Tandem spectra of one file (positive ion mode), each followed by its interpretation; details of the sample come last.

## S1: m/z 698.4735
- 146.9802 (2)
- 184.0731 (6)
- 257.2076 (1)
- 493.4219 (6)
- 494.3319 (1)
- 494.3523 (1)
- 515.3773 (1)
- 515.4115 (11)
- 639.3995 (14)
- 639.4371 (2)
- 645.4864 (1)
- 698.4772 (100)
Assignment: Probably PC 28:1, C36H70NO8P, as [M+Na]+. Confidence 0.82. RT 4.9 min.
Assigned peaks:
m/z 639.3995 C33H61NaO8P+ (C3H9N lost)
m/z 645.4864 C36H70O7P+ (NNaO lost)
m/z 698.4772 C36H70NNaO8P+ precursor

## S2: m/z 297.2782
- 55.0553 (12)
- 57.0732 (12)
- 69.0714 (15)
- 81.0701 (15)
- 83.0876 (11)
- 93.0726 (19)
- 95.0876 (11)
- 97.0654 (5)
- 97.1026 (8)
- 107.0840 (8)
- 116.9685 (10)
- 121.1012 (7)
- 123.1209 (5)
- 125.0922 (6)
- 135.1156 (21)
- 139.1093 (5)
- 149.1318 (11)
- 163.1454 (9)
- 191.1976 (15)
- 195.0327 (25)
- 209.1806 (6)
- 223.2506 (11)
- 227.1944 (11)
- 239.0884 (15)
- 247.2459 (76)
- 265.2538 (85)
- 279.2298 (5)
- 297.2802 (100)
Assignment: Probably FA 18:1 methyl ester, C19H36O2, as [M+H]+. RT 4.9 min.

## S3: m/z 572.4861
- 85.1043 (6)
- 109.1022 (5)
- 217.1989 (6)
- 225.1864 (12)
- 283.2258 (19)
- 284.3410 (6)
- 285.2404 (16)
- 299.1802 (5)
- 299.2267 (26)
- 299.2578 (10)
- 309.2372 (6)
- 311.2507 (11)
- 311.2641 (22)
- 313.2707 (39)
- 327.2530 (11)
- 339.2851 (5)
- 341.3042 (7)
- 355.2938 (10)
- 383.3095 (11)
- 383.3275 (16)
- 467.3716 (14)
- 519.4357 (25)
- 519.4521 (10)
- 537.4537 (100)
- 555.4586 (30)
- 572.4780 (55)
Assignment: Losses from the precursor: NH3 to 555.4586. Low-mass fragments fit 109.1022 C8H13+. No confident formula. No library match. RT 4.9 min.

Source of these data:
Organism: Homo sapiens
Sample: strain: Huh-7; material: cultured liver cells; method: positive mode QTOF
Project: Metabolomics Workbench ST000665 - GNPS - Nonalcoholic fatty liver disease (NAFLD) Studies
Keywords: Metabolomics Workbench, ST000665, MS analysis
